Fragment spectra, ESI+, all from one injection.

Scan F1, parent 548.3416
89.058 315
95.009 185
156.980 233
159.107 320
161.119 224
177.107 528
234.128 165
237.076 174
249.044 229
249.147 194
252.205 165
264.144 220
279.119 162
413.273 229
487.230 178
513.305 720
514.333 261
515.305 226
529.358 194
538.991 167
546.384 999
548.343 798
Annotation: Mass differences fit H2O + NH3 to 513.305. Fragments with one fitting formula: 89.058 C4H9O2+. Possible markers: 89.058 (polyethylene glycol unit). Observed at 3.6 min.

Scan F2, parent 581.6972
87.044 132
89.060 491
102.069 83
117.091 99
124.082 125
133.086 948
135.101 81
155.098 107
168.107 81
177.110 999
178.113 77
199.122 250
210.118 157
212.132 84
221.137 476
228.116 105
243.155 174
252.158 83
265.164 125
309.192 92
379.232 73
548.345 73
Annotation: Fragments with one fitting formula: 135.101 C6H15O3+, 89.060 C4H9O2+, 87.044 C4H7O2+. Possible markers: 89.060 (polyethylene glycol unit). Observed at 3.9 min.

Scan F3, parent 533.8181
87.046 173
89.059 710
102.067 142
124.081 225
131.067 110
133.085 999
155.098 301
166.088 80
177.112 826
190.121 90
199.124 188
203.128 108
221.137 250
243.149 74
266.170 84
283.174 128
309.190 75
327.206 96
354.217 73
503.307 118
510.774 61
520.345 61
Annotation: Fragments with one fitting formula: 89.059 C4H9O2+, 87.046 C4H7O2+. Possible markers: 89.059 (polyethylene glycol unit). Observed at 4.0 min.

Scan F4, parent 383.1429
115.036 54 C3H8NaO3+
163.095 56 C7H15O4+
176.982 53
177.994 54
181.088 123 C10H13O3+
201.091 94 C13H13O2+
203.067 999 C10H12NaO3+
203.096 54
204.071 115
209.144 66
244.093 307
256.122 55
264.010 60
265.187 53
267.187 63
275.204 68
303.196 63
321.197 88
331.151 60
336.215 59
343.196 57
363.236 59
Annotation: Best ion formula, uncertain: C20H24NaO6+. Another ion of the same compound would help confirm this. Observed at 4.2 min.

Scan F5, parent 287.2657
184.114 48
195.104 89
225.898 48
226.214 999 C14H28NO+
227.226 71
227.955 33
228.116 50
231.131 79
238.895 39
270.241 220 C16H32NO2+
271.022 65
271.221 59
287.269 720 C16H35N2O2+ (precursor)
Annotation: Best ion formula, uncertain: C16H35N2O2+. A better scan would help confirm this. Observed at 4.5 min.

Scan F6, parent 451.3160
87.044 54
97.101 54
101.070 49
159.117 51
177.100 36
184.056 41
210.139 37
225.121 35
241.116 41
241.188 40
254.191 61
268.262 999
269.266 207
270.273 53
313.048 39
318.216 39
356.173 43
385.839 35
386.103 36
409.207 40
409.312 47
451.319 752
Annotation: Fragments with one fitting formula: 97.101 C7H13+, 87.044 C4H7O2+. Observed at 5.2 min.

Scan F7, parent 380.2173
151.892 95
163.108 124 C9H16NaO+
179.065 129
197.063 93
245.231 119
259.231 93
277.058 152
321.185 799
324.169 163
329.206 132
335.231 98
335.284 97
337.228 98
338.209 149 C20H29NNaO2+
339.191 999
339.253 100
340.189 157
350.206 195 C21H29NNaO2+
356.165 98
362.208 125 C22H29NNaO2+
363.233 91
363.301 147
Annotation: Best ion formula, uncertain: C22H31NNaO3+. Another ion of the same compound would help confirm this. Observed at 5.6 min.

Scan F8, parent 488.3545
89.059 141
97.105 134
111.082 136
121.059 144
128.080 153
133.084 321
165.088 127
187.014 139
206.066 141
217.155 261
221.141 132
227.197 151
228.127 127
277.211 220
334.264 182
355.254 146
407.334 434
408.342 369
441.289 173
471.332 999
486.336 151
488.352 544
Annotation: Mass differences fit NH3 to 471.332. Fragments with one fitting formula: 111.082 C7H11O+, 89.059 C4H9O2+. Observed at 6.2 min.

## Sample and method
Organism: Homo sapiens
MS platform: maXis
Preparation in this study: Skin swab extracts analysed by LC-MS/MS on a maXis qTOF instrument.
Material: skin swab extract
Study: skin swabs
Accession: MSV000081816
